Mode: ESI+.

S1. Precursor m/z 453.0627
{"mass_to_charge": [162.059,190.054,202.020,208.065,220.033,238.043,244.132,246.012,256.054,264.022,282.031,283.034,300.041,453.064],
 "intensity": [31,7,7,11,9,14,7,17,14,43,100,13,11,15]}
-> Ranked ion formulas (unconfirmed): C18H17N2O10S+ (83% of fragment height). Retention 2.7 min.

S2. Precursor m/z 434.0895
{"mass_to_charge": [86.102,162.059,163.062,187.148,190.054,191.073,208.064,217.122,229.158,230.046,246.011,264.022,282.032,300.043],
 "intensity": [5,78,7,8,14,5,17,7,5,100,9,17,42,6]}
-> Ranked ion formulas (unconfirmed): C15H20N3O10S+ (94% of fragment height). Retention 2.7 min.

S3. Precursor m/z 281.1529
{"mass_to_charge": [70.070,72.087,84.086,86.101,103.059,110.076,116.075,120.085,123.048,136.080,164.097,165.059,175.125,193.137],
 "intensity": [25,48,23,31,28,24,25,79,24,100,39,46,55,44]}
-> Likely formula C14H20N2O4 ([M+H]+, ion C14H21N2O4+). Some main peaks are unassigned, so the spectrum may be mixed. Retention 2.6 min.

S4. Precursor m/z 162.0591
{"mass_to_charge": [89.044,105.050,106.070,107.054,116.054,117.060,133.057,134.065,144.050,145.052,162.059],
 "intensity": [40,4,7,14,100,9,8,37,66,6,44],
 "assignment": ["C4H9S+ (C2H3NO2 lost)","","C4H12NS+ (C2O2 lost)","C4H11OS+ (C2HNO lost)","C5H10NS+ (CH2O2 lost)","","","C5H12NOS+ (CO lost)","C6H10NOS+ (H2O lost)","","C6H12NO2S+ (precursor)"]}
-> Ion formula probably C6H12NO2S+. This scan alone may not settle the call. Retention 2.7 min.

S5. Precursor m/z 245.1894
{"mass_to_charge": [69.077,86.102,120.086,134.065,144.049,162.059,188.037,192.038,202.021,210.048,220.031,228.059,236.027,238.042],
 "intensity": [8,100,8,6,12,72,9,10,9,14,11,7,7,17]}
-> Ion formula probably C12H25N2O3+. This scan alone may not settle the call. Some main peaks are unassigned, so the spectrum may be mixed. Retention 2.8 min.

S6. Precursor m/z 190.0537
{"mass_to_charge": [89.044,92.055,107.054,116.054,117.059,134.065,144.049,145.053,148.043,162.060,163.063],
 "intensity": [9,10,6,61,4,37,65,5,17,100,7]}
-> Reads as metal adduct ion. Retention 2.7 min.

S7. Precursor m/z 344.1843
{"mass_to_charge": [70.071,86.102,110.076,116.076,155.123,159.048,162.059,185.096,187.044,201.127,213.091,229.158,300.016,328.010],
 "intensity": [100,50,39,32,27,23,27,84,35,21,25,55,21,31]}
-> Not annotated. Retention 2.7 min.

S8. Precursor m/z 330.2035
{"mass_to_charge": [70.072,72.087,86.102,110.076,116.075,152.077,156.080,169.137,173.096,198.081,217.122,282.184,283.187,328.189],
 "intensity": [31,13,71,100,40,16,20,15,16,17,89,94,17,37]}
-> Likely formula C15H27N3O5 ([M+H]+, ion C15H28N3O5+). Some main peaks are unassigned, so the spectrum may be mixed. Retention 2.6 min.

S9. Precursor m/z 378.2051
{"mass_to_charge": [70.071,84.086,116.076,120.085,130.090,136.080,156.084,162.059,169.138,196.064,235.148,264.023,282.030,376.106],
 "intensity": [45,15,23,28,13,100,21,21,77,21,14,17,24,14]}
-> Ion formula probably C19H28N3O5+. Some main peaks are unassigned, so the spectrum may be mixed. Retention 2.8 min.

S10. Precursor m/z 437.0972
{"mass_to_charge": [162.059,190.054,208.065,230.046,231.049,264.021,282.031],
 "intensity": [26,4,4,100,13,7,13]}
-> Ion formula probably C20H18N2NaO8+. Retention 2.7 min.

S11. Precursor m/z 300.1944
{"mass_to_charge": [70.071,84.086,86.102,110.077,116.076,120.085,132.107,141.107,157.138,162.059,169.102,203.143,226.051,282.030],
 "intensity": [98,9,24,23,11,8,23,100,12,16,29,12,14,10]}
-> Composition C14H26N3O4+; not identified further. This scan alone may not settle the call. Some main peaks are unassigned, so the spectrum may be mixed. Retention 2.8 min.

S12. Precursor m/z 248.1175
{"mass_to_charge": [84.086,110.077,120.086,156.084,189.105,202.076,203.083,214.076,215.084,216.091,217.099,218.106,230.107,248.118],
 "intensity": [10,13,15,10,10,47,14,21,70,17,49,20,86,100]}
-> Precursor loses H2O to 230.107, CH2O to 218.106, CH4O to 216.091, C2H6O to 202.076. Ranked ion formulas (unconfirmed): C10H19ClN3O2+ (66% of fragment height). Retention 2.5 min.

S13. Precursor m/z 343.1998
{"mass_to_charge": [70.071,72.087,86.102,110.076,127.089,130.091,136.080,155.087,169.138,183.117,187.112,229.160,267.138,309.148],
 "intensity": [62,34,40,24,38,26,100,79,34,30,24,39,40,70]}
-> Ion formula probably C15H27N4O5+. This scan alone may not settle the call. Some main peaks are unassigned, so the spectrum may be mixed. Retention 2.6 min.

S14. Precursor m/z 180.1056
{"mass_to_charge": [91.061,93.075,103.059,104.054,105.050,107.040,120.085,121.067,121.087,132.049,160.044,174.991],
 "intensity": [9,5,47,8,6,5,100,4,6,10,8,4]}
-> Precursor loses C2H4O2 to 120.085. Ranked ion formulas (unconfirmed): C7H18NO2S+ (52% of fragment height). Top candidate: [M+H]+ of C7H17NO2S. Assuming C7H18NO2S+: peaks explained: 132.049 C5H10NOS+, 121.067 C5H13OS+, 120.085 C5H14NS+, 104.054 C4H10NS+, 103.059 C5H11S+. Retention 2.6 min.

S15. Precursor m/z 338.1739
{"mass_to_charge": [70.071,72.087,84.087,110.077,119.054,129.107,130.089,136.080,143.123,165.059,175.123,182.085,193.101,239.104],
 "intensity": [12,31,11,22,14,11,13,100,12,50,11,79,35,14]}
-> Ion formula probably C16H24N3O5+. Some main peaks are unassigned, so the spectrum may be mixed. Retention 2.6 min.

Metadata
Sample origin: Mus musculus
MS platform: impact
Study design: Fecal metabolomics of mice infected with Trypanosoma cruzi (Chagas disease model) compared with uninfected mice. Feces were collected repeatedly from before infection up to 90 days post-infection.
Sample: extract: 50% methanol; health: healthy; latitude and longitude as deposited: 32.84 N, 117.26 W; method: LC-MS C18 positive ESI, maXis Impact; material: feces; time: day 17 post-infection; infection phase: post; treatment: uninfected control
Keywords: Chagas, fecal, Trypanosoma cruzi
